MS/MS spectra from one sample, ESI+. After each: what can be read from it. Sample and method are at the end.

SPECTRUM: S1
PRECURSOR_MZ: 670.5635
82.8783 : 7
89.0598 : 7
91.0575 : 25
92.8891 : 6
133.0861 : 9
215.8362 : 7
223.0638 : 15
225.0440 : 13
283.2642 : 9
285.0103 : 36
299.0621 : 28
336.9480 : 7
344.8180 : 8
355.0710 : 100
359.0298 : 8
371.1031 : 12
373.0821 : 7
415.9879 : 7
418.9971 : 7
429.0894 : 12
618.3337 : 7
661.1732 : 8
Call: Reads as siloxane background ion. (p = 0.95). Observed at 5.2 min. Energy setting: 35.

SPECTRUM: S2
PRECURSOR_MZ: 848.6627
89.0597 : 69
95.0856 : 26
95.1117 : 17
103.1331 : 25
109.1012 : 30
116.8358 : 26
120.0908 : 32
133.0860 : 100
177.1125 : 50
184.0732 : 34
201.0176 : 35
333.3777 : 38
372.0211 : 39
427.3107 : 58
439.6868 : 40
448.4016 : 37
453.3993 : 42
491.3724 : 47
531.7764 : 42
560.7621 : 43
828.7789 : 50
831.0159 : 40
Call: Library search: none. No formula scored well. Small ions: 109.1012 C8H13+, 95.0856 C7H11+, 89.0597 C4H9O2+. Observed at 5.2 min. Energy setting: 35.

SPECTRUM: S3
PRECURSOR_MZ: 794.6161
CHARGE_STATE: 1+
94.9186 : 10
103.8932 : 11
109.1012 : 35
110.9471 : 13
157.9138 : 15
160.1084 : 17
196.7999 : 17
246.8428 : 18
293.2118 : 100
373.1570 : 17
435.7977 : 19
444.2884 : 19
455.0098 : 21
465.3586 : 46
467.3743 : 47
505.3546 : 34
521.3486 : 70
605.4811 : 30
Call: Ion formula probably C46H84NO9+. Another ion of the same compound would help confirm this. (p = 0.73). Observed at 5.2 min. Energy setting: 35.
Peaks: 109.1012 = C8H13+; 293.2118 = C18H29O3+; 465.3586 = C28H49O5+; 467.3743 = C28H51O5+; 505.3546 = C30H49O6+; 521.3486 = C30H49O7+

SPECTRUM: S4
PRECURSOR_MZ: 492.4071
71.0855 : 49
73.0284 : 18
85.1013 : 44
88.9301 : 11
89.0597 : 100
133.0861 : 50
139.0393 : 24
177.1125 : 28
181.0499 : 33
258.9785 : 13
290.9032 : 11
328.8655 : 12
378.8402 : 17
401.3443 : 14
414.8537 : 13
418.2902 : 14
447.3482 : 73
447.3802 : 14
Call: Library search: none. No formula scored well. Neutral losses: C2H7N to 447.3482. Small ions: 139.0393 C7H7O3+, 89.0597 C4H9O2+, 85.1013 C6H13+, 73.0284 C3H5O2+, 71.0855 C5H11+. The spectrum may be mixed. Observed at 5.2 min. Energy setting: 35.

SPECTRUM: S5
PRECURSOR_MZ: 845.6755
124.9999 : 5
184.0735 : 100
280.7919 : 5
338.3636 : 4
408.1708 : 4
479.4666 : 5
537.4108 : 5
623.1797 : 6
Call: Ion formula probably C47H94N2O8P+. (p = 0.51). Observed at 5.2 min. Energy setting: 35.
Peaks: 124.9999 = C2H6O4P+; 184.0735 = C5H15NO4P+

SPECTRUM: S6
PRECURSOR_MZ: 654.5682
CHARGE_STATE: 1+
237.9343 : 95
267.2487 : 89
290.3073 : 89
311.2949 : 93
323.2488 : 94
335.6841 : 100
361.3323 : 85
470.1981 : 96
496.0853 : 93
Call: Composition C39H76NO6+; not identified further. This scan alone may not settle the call. Some main peaks are unassigned, so the spectrum may be mixed. Observed at 5.2 min. Energy setting: 35.

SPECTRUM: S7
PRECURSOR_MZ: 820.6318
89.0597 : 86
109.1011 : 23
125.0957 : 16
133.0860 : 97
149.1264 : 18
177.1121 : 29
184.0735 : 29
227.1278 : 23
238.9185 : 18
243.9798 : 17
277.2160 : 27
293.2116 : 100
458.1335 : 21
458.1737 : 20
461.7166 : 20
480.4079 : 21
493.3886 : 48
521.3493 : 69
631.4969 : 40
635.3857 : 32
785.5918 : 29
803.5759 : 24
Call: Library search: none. No formula scored well. Small ions: 109.1011 C8H13+, 89.0597 C4H9O2+. The spectrum may be mixed. Observed at 5.2 min. Energy setting: 35.

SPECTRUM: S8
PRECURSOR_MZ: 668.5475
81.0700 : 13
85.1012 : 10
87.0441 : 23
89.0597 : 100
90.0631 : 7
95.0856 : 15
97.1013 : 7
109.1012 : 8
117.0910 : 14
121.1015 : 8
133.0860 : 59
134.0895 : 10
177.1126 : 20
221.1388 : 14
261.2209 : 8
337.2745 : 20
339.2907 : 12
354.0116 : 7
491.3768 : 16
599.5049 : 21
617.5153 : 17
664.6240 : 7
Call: Likely formula C39H70O7 ([M+NH4]+, ion C39H74NO7+). (p = 0.76) The spectrum may be mixed. Observed at 5.2 min. Energy setting: 35.
Peaks: 81.0700 = C6H9+; 85.1012 = C6H13+; 87.0441 = C4H7O2+; 95.0856 = C7H11+; 97.1013 = C7H13+; 109.1012 = C8H13+; 117.0910 = C6H13O2+; 121.1015 = C9H13+; 261.2209 = C18H29O+; 337.2745 = C21H37O3+; 339.2907 = C21H39O3+

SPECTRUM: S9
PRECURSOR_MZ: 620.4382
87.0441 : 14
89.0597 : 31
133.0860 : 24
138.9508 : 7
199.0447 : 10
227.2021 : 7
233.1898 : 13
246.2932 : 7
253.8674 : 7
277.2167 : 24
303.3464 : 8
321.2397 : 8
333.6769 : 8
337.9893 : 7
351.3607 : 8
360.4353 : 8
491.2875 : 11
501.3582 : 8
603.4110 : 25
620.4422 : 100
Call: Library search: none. No formula scored well. Neutral losses: NH3 to 603.4110. Small ions: 89.0597 C4H9O2+, 87.0441 C4H7O2+. Observed at 5.2 min. Energy setting: 35.

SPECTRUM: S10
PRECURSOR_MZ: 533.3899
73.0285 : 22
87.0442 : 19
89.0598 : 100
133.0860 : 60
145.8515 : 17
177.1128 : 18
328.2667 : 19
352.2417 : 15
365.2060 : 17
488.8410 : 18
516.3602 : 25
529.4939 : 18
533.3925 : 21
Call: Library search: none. No formula scored well. Small ions: 89.0598 C4H9O2+, 87.0442 C4H7O2+, 73.0285 C3H5O2+. The spectrum may be mixed. Observed at 5.2 min. Energy setting: 35.

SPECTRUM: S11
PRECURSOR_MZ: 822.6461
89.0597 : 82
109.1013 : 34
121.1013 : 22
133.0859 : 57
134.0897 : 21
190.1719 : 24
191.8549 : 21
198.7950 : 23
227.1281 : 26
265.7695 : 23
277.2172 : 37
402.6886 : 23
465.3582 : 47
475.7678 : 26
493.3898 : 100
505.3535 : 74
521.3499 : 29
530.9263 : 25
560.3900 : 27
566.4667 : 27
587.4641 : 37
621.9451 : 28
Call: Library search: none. No formula scored well. Small ions: 121.1013 C9H13+, 109.1013 C8H13+, 89.0597 C4H9O2+. The spectrum may be mixed. Observed at 5.2 min. Energy setting: 35.

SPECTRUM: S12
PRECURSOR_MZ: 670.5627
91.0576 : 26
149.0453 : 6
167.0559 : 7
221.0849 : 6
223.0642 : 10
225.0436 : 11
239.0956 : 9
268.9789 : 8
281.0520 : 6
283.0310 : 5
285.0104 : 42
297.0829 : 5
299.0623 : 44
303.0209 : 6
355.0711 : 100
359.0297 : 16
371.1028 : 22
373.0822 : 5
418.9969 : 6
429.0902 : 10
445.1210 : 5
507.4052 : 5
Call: Reads as siloxane background ion. (p = 0.95) The spectrum may be mixed. Observed at 5.2 min. Energy setting: 35.

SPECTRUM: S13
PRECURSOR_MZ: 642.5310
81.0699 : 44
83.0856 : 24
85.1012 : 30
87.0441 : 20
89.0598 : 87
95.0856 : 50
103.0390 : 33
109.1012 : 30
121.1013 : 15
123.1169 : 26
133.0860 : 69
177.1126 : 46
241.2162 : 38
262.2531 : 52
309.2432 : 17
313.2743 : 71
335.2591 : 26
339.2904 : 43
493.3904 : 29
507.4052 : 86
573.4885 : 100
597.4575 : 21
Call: Ion formula probably C37H72NO7+. This scan alone may not settle the call. (p = 0.75) The spectrum may be mixed. Observed at 5.2 min. Energy setting: 35.
Peaks: 81.0699 = C6H9+; 83.0856 = C6H11+; 85.1012 = C6H13+; 87.0441 = C4H7O2+; 95.0856 = C7H11+; 103.0390 = C4H7O3+; 109.1012 = C8H13+; 121.1013 = C9H13+; 123.1169 = C9H15+; 241.2162 = C15H29O2+; 262.2531 = C18H32N+; 309.2432 = C19H33O3+; 313.2743 = C19H37O3+; 335.2591 = C21H35O3+; 339.2904 = C21H39O3+

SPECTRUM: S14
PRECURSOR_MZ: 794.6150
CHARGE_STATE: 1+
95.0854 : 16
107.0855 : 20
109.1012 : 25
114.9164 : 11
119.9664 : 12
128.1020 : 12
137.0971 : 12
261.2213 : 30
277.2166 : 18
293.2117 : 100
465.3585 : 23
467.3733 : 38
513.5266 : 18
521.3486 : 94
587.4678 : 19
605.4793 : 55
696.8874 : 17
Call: Ion formula probably C46H84NO9+. Another ion of the same compound would help confirm this. (p = 0.56). Observed at 5.3 min. Energy setting: 35.
Peaks: 95.0854 = C7H11+; 107.0855 = C8H11+; 109.1012 = C8H13+; 137.0971 = C9H13O+; 261.2213 = C18H29O+; 277.2166 = C18H29O2+; 293.2117 = C18H29O3+; 465.3585 = C28H49O5+; 467.3733 = C28H51O5+; 513.5266 = C36H67N+•; 521.3486 = C30H49O7+; 587.4678 = C37H63O5+; 605.4793 = C37H65O6+ (C9H19NO3 lost)

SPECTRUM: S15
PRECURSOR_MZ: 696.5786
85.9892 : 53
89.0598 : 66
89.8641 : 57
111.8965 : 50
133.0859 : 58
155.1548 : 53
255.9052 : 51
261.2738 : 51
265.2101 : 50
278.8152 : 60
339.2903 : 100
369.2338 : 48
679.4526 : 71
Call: Ion formula probably C41H78NO7+. Some main peaks are unassigned, so the spectrum may be mixed. Observed at 5.3 min. Energy setting: 35.

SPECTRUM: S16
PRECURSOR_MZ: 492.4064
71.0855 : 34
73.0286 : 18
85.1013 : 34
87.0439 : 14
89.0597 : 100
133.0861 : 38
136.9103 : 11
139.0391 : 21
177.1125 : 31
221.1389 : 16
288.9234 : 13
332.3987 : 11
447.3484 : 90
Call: Ion formula probably C30H54NO4+. This spectrum alone may not be enough to confirm it. (p = 0.64) The spectrum may be mixed. Observed at 5.3 min. Energy setting: 35.
Peaks: 71.0855 = C5H11+; 73.0286 = C3H5O2+; 85.1013 = C6H13+; 87.0439 = C4H7O2+; 139.0391 = C7H7O3+; 447.3484 = C28H47O4+ (C2H7N lost)

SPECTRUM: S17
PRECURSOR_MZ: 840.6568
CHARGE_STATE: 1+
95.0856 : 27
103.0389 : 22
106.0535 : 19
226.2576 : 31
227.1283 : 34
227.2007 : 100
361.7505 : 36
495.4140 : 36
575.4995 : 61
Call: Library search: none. No formula scored well. Small ions: 103.0389 C4H7O3+, 95.0856 C7H11+. Observed at 5.3 min. Energy setting: 35.

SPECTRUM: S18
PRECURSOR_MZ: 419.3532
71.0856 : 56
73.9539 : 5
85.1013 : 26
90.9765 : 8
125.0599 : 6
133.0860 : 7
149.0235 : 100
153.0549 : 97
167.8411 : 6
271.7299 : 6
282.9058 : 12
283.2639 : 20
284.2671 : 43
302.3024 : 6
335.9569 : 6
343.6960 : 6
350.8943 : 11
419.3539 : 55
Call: Likely formula C27H46O3 ([M+H]+, ion C27H47O3+). This scan alone may not settle the call. (p = 0.85) The spectrum may be mixed. Observed at 5.3 min. Energy setting: 35.
Possible structures for C27H46O3 [M+H]+ (probability): CCCCCCCCCCCCCCCCCCCCC1=CC(=O)C=C(OC)C1=O (in silico) 0.07; COc1c(O)cc(O)cc1CCC(C)CCCC(C)CCCC(C)CCC=C(C)C 0.03; not listed 0.90
Peaks: 71.0856 = C5H11+; 85.1013 = C6H13+; 125.0599 = C7H9O2+; 153.0549 = C8H9O3+; 283.2639 = C18H35O2+ (C9H12O lost); 419.3539 = precursor

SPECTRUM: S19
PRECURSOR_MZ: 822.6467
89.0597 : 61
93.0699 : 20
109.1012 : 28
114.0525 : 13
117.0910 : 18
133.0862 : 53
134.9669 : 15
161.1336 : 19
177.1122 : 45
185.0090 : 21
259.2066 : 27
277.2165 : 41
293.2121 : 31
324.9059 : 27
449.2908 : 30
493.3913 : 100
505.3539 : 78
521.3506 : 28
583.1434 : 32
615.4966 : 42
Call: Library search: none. No formula scored well. Small ions: 117.0910 C6H13O2+, 109.1012 C8H13+, 93.0699 C7H9+, 89.0597 C4H9O2+. Observed at 5.3 min. Energy setting: 35.

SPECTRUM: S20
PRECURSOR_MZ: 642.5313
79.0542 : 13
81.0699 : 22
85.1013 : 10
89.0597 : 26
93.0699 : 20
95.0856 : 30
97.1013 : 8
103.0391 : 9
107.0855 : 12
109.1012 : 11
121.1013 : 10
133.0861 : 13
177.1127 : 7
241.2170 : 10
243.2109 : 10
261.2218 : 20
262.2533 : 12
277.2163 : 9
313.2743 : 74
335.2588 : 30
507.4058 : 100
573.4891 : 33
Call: Ion formula probably C37H72NO7+. (p = 0.56). Observed at 5.3 min. Energy setting: 35.
Peaks: 79.0542 = C6H7+; 81.0699 = C6H9+; 85.1013 = C6H13+; 93.0699 = C7H9+; 95.0856 = C7H11+; 97.1013 = C7H13+; 103.0391 = C4H7O3+; 107.0855 = C8H11+; 109.1012 = C8H13+; 121.1013 = C9H13+; 241.2170 = C15H29O2+; 243.2109 = C18H27+; 261.2218 = C18H29O+; 262.2533 = C18H32N+; 277.2163 = C18H29O2+; 313.2743 = C19H37O3+; 335.2588 = C21H35O3+

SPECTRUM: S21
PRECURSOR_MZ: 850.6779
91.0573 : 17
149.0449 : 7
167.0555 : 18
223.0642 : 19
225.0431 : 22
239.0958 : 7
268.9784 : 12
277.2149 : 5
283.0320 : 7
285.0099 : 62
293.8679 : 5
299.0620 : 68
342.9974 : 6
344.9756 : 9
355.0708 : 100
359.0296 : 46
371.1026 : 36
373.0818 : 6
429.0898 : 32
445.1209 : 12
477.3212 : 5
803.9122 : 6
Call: Reads as siloxane background ion. (p = 0.95) The spectrum may be mixed. Observed at 5.3 min. Energy setting: 35.

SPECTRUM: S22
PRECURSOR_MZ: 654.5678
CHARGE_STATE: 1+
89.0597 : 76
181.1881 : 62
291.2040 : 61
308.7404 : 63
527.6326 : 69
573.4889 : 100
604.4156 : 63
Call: Ion formula probably C39H76NO6+. This scan alone may not settle the call. Observed at 5.3 min. Energy setting: 35.

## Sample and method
Organism: Homo sapiens
Instrument: Obitrap ID-X Tribrid
Study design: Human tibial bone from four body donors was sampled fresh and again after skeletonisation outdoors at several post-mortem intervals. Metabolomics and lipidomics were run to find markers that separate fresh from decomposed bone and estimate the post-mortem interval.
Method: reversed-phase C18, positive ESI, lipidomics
Decomposition stage: Fresh
Material: tibial bone
Time: 2-10 days (fresh, pre-placement)
Clinical group: deceased body donor
Title: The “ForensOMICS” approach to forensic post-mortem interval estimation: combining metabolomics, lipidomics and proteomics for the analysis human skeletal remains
